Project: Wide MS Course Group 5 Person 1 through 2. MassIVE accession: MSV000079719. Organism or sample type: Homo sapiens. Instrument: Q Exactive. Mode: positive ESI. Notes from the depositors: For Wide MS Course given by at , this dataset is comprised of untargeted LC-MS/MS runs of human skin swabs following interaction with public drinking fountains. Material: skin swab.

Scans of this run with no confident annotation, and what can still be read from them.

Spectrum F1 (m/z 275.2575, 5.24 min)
89.060  1.00
107.071  0.83 = C4H11O3+
85.102  0.29 = C6H13+
135.117  0.24 = C10H15+
121.101  0.23 = C9H13+
93.070  0.21 = C7H9+
95.086  0.19 = C7H11+
81.070  0.18 = C6H9+
107.086  0.15 = C8H11+
133.101  0.14
149.132  0.14 = C11H17+
109.101  0.14 = C8H13+
119.086  0.12
195.138  0.12
147.117  0.11
177.127  0.09
105.070  0.09
83.086  0.09 = C6H11+
259.206  0.08
163.148  0.08
135.080  0.07
241.195  0.07
235.169  0.07
79.055  0.07 = C6H7+
163.112  0.07
175.148  0.07
161.132  0.07
217.195  0.06
131.086  0.06
151.112  0.06
145.101  0.06
159.116  0.06
149.096  0.06
91.055  0.06
181.122  0.06
90.063  0.05
ID: [M+H]+ of C16H34O3; a weak lead is 2-(2-dodecoxyethoxy)ethanol, CCCCCCCCCCCCOCCOCCO or something close to it. This scan alone may not settle the call.
Possible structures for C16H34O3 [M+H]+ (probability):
- 2-(2-dodecoxyethoxy)ethanol, CCCCCCCCCCCCOCCOCCO (0.52)
- not listed (0.48)

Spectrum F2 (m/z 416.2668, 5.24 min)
89.060  1.00 = C4H9O2+
151.096  0.91 = C6H15O4+
319.284  0.85 = C18H39O4+ (H3NO3S lost)
133.086  0.34 = C6H13O3+
320.287  0.22
85.102  0.16 = C6H13+
152.100  0.07
90.063  0.05
107.071  0.05 = C4H11O3+
257.247  0.04 = C16H33O2+
134.089  0.02
99.117  0.02
97.102  0.02
321.290  0.02
169.195  0.02
111.117  0.02
113.133  0.02
86.105  0.01
83.086  0.01
ID: [M+NH4]+ of C18H38O7S; probably 2-[2-(2-dodecoxyethoxy)ethoxy]ethyl hydrogen sulfate, CCCCCCCCCCCCOCCOCCOCCOS(=O)(=O)O or a near isomer. Class: Organic sulfuric acids and derivatives.
Possible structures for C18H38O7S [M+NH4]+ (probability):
- 2-[2-(2-dodecoxyethoxy)ethoxy]ethyl hydrogen sulfate, CCCCCCCCCCCCOCCOCCOCCOS(=O)(=O)O (0.70)
- not listed (0.30)

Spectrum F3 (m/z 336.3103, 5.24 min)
89.060  1.00
151.096  0.63 = C6H15O4+
133.086  0.29
319.284  0.21 = C18H39O4+ (NH3 lost)
85.102  0.17 = C6H13+
320.287  0.06
90.063  0.06
107.071  0.05 = C4H11O3+
152.100  0.05
134.089  0.03
97.102  0.02
99.117  0.02
257.247  0.02
113.133  0.02
111.117  0.02
83.086  0.02
86.105  0.01
169.195  0.01
ID: [M+NH4]+ of C18H38O4; probably Triethylene Glycol Monododecyl Ether, CCCCCCCCCCCCOCCOCCOCCO or a near isomer. Class: Organooxygen compounds.
Possible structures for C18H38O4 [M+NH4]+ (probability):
- Triethylene Glycol Monododecyl Ether, CCCCCCCCCCCCOCCOCCOCCO (0.72)
- 2-[2-[2-(10-methylundecoxy)ethoxy]ethoxy]ethanol, CC(C)CCCCCCCCCOCCOCCOCCO (0.06)
- 2-[2-[2-(3-methylundecoxy)ethoxy]ethoxy]ethanol, CCCCCCCCC(C)CCOCCOCCOCCO (0.05)
- 2-[2-[2-(9-methylundecoxy)ethoxy]ethoxy]ethanol, CCC(C)CCCCCCCCOCCOCCOCCO (0.04)
- 2-[2-[2-(5-methylundecoxy)ethoxy]ethoxy]ethanol, CCCCCCC(C)CCCCOCCOCCOCCO (0.03)
- not listed (0.10)

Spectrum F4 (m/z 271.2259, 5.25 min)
90.055  1.00
95.086  0.47 = C7H11+
81.070  0.33 = C6H9+
109.101  0.33 = C8H13+
97.102  0.30 = C7H13+
271.226  0.30 = C16H31O3+ precursor
83.086  0.26 = C6H11+
217.195  0.22 = C16H25+ (3 H2O lost)
123.117  0.17 = C9H15+
135.117  0.15 = C10H15+
111.117  0.15 = C8H15+
121.101  0.15 = C9H13+
235.205  0.14 = C16H27O+ (2 H2O lost)
76.076  0.13
133.101  0.12 = C10H13+
147.117  0.12 = C11H15+
85.065  0.10 = C5H9O+
137.132  0.10 = C10H17+
161.132  0.10
119.086  0.09 = C9H11+
93.070  0.09 = C7H9+
107.086  0.09 = C8H11+
99.081  0.07 = C6H11O+
85.102  0.06 = C6H13+
207.211  0.06 = C15H27+ (CH2O2 + H2O lost)
253.217  0.06 = C16H29O2+ (H2O lost)
151.148  0.06 = C11H19+
105.070  0.06 = C8H9+
151.112  0.06
149.132  0.05 = C11H17+
137.096  0.05 = C9H13O+
125.096  0.05 = C8H13O+
225.222  0.05 = C15H29O+ (CH2O2 lost)
125.133  0.05 = C9H17+
175.148  0.05 = C13H19+ (C3H12O3 lost)
224.209  0.05
ID: C16H31O3+; most likely C16H30O3 as [M+H]+. No structure assigned.

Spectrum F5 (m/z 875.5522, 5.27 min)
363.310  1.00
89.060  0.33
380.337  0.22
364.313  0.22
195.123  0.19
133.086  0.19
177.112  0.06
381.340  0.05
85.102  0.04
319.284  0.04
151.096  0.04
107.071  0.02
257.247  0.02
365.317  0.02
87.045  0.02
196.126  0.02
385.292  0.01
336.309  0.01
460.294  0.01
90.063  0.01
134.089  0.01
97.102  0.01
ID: Fragments with one fitting formula: 133.086 C6H13O3+, 89.060 C4H9O2+. Often a marker: 133.086 (polyethylene glycol unit), 89.060 (polyethylene glycol unit); isomers are possible.

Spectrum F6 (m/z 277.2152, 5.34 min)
81.070  1.00 = C6H9+
93.070  1.00 = C7H9+
277.215  0.94 = C16H30NaO2+ precursor
95.086  0.90 = C7H11+
107.086  0.81 = C8H11+
121.101  0.65 = C9H13+
109.101  0.54 = C8H13+
135.117  0.51 = C10H15+
151.112  0.49 = C10H15O+
79.055  0.43 = C6H7+
235.169  0.38
133.101  0.36 = C10H13+
105.070  0.36 = C8H9+
95.050  0.32 = C6H7O+
119.086  0.32 = C9H11+
147.117  0.31 = C11H15+
161.132  0.30
149.096  0.29
123.117  0.29 = C9H15+
149.132  0.28 = C11H17+
91.055  0.28 = C7H7+
149.023  0.27
83.086  0.25 = C6H11+
81.034  0.25 = C5H5O+
261.220  0.21
135.080  0.21
131.086  0.21
243.210  0.19
145.101  0.18
109.065  0.17 = C7H9O+
219.211  0.16 = C16H27+ (H3NaO2 lost)
165.127  0.16 = C11H17O+
97.102  0.16 = C7H13+
125.096  0.15 = C8H13O+
259.206  0.15
99.081  0.15 = C6H11O+
ID: Tentative composition C16H30NaO2+. Another ion of the same compound would help confirm this.

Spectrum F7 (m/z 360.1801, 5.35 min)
163.075  1.00 = C10H11O2+
105.034  0.39 = C7H5O+
164.079  0.13
106.037  0.03
ID: Tentatively Di(propylene glycol) dibenzoate, CC(COCC(C)OC(=O)c1ccccc1)OC(=O)c1ccccc1 (C20H22O5, [M+NH4]+). Class: Benzene and substituted derivatives.
Possible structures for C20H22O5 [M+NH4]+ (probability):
- Di(propylene glycol) dibenzoate, CC(COCC(C)OC(=O)c1ccccc1)OC(=O)c1ccccc1 (0.63)
- 2-(2-benzoyloxypropoxy)propyl benzoate, CC(COC(=O)c1ccccc1)OCC(C)OC(=O)c1ccccc1 (0.14)
- 2-(1-benzoyloxypropan-2-yloxy)propyl benzoate, CC(COC(=O)c1ccccc1)OC(C)COC(=O)c1ccccc1 (0.06)
- 3-(3-benzoyloxypropoxy)propyl benzoate, O=C(OCCCOCCCOC(=O)c1ccccc1)c1ccccc1 (0.04)
- not listed (0.13)

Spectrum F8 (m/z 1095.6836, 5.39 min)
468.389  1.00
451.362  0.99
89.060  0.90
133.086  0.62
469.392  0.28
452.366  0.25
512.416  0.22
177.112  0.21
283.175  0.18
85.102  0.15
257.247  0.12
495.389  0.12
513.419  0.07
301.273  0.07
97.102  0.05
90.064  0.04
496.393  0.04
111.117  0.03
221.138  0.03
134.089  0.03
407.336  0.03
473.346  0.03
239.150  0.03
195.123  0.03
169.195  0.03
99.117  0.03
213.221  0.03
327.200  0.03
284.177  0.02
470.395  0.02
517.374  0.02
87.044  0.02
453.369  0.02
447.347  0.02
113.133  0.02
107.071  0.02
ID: Fragments with one fitting formula: 133.086 C6H13O3+, 89.060 C4H9O2+, 85.102 C6H13+. Often a marker: 133.086 (polyethylene glycol unit), 89.060 (polyethylene glycol unit); isomers are possible.

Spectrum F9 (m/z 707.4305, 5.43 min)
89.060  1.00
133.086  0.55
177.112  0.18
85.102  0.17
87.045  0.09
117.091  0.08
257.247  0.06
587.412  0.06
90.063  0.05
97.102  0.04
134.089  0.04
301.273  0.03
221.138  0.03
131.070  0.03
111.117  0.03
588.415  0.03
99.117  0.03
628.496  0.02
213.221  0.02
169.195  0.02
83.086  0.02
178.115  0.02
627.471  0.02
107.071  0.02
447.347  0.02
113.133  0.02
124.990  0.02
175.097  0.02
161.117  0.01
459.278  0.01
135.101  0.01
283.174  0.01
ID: Fragments with one fitting formula: 133.086 C6H13O3+, 117.091 C6H13O2+, 89.060 C4H9O2+, 87.045 C4H7O2+, 85.102 C6H13+. Often a marker: 133.086 (polyethylene glycol unit), 89.060 (polyethylene glycol unit); isomers are possible.

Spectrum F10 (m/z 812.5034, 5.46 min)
89.060  1.00 = C4H9O2+
133.086  0.56 = C6H13O3+
177.112  0.20 = C8H17O4+
732.545  0.19
85.102  0.16 = C6H13+
87.045  0.11 = C4H7O2+
715.519  0.11 = C36H75O13+ (H3NO3S lost)
117.091  0.11 = C6H13O2+
716.538  0.10
733.549  0.09
257.247  0.08 = C16H33O2+
301.273  0.06 = C18H37O3+
221.138  0.05 = C10H21O5+
90.063  0.05
97.102  0.04 = C7H13+
131.070  0.04
134.089  0.04
111.117  0.03
283.175  0.03
161.117  0.03
175.097  0.03
99.117  0.02
213.221  0.02
169.195  0.02
447.347  0.02
107.071  0.02
178.115  0.02
113.133  0.02
83.086  0.02
547.332  0.02
717.547  0.02
734.553  0.02
258.251  0.01
309.190  0.01
265.164  0.01
671.494  0.01
ID: [M+NH4]+ of C36H74O16S; a weak lead is CCCCCCCCCCCCOCCOCCOCCOCCOCCOCCOCCOCCOCCOCCOCCOCCOS(=O)(=O)O or something close to it.
Possible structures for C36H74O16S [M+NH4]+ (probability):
- CCCCCCCCCCCCOCCOCCOCCOCCOCCOCCOCCOCCOCCOCCOCCOCCOS(=O)(=O)O (0.54)
- not listed (0.46)

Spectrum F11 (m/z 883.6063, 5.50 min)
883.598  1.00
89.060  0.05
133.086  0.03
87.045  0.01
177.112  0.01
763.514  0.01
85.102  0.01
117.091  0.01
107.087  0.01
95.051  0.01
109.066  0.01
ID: Fragments with one fitting formula: 133.086 C6H13O3+, 117.091 C6H13O2+, 89.060 C4H9O2+, 87.045 C4H7O2+, 85.102 C6H13+. Often a marker: 133.086 (polyethylene glycol unit), 89.060 (polyethylene glycol unit); isomers are possible.

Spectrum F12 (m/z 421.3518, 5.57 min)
180.990  1.00
89.060  0.88
133.086  0.50
85.102  0.25 = C6H13+
162.979  0.19
239.149  0.18 = C10H23O6+
152.995  0.18
237.052  0.15
177.112  0.09
199.000  0.06
293.115  0.05
311.125  0.05
195.123  0.05 = C8H19O5+
151.096  0.04 = C6H15O4+
90.063  0.04
134.089  0.04
99.117  0.04
421.351  0.03 = C23H49O6+ precursor
134.984  0.03
113.133  0.03
240.152  0.02
111.117  0.02
83.086  0.02
367.187  0.02
97.102  0.02
255.063  0.02
86.105  0.02
87.045  0.02
107.071  0.02
341.266  0.02
127.148  0.01
95.086  0.01
117.091  0.01
183.210  0.01
349.178  0.01
377.322  0.01
ID: C23H49O6+; most likely C23H48O6 as [M+H]+. No structure assigned. Class: Organooxygen compounds.
Possible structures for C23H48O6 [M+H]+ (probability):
- 2-[2-[2-[2-(2-tridecoxyethoxy)ethoxy]ethoxy]ethoxy]ethanol, CCCCCCCCCCCCCOCCOCCOCCOCCOCCO (0.26)
- not listed (0.74)

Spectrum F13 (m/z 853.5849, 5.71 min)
853.585  1.00 = C42H86NaO15+ precursor
89.060  0.02 = C4H9O2+
133.086  0.01 = C6H13O3+
107.086  0.01 = C8H11+
93.071  0.01
851.590  0.01
81.071  0.01
ID: C42H86NaO15+; most likely C42H86O15 as [M+Na]+. No structure assigned. Class: Organooxygen compounds. Another ion of the same compound would help confirm this.

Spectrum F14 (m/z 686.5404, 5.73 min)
89.060  1.00 = C4H9O2+
85.102  0.43 = C6H13+
133.086  0.27 = C6H13O3+
117.091  0.27 = C6H13O2+
257.247  0.15 = C16H33O2+
87.045  0.14 = C4H7O2+
177.112  0.13 = C8H17O4+
301.273  0.11 = C18H37O3+
97.102  0.11 = C7H13+
111.117  0.08 = C8H15+
99.117  0.07 = C7H15+
169.195  0.06 = C12H25+
213.221  0.06 = C14H29O+
161.117  0.05 = C8H17O3+
83.086  0.05 = C6H11+
113.133  0.05 = C8H17+
131.107  0.04 = C7H15O2+
221.138  0.04 = C10H21O5+
90.063  0.04
447.347  0.03
258.251  0.03
175.133  0.03
86.105  0.03
87.081  0.03
131.070  0.03
129.091  0.02
103.039  0.02
686.543  0.02 = C35H76NO11+ precursor
135.102  0.02
302.276  0.02
127.148  0.02
85.065  0.02
103.076  0.02
134.089  0.02
107.071  0.02
118.094  0.02
ID: [M+NH4]+ of C35H72O11; a weak lead is CCCCCCCCCCCCCCCOCCOCCOCCOCCOCCOCCOCCOCCOCCOCCO or something close to it. Class: Organooxygen compounds.

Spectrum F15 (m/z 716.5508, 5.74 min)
89.060  1.00 = C4H9O2+
133.086  0.55 = C6H13O3+
177.112  0.18 = C8H17O4+
85.102  0.16 = C6H13+
117.091  0.09 = C6H13O2+
87.045  0.09 = C4H7O2+
285.279  0.05 = C18H37O2+
97.102  0.05 = C7H13+
90.064  0.04
716.553  0.04 = C36H78NO12+ precursor
221.138  0.04
134.089  0.04
699.525  0.04
83.086  0.03
329.305  0.03
131.070  0.03
111.117  0.03
99.117  0.02
700.526  0.02
161.117  0.02
241.253  0.02
113.133  0.02
503.307  0.02
175.096  0.02
197.227  0.02
283.175  0.01
178.115  0.01
135.102  0.01
125.133  0.01
265.164  0.01
127.148  0.01
286.283  0.01
86.105  0.01
447.344  0.01
91.076  0.01
ID: [M+NH4]+ of C36H74O12; a weak lead is CCCCCCCCCCCCCCOCCOCCOCCOCCOCCOCCOCCOCCOCCOCCOCCO or something close to it. Class: Organooxygen compounds.
Possible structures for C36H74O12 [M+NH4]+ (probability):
- CCCCCCCCCCCCCCOCCOCCOCCOCCOCCOCCOCCOCCOCCOCCOCCO (0.69)
- not listed (0.31)

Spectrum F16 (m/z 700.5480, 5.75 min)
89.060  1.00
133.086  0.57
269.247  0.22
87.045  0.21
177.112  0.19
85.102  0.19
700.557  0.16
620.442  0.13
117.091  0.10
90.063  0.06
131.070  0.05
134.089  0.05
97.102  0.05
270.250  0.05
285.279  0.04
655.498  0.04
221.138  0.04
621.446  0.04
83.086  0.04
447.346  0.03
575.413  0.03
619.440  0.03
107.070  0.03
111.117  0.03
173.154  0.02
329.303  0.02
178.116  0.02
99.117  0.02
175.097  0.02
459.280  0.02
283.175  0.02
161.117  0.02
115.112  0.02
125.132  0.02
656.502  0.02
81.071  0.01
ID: Fragments with one fitting formula: 133.086 C6H13O3+, 117.091 C6H13O2+, 89.060 C4H9O2+, 87.045 C4H7O2+, 85.102 C6H13+. Often a marker: 133.086 (polyethylene glycol unit), 89.060 (polyethylene glycol unit); isomers are possible.
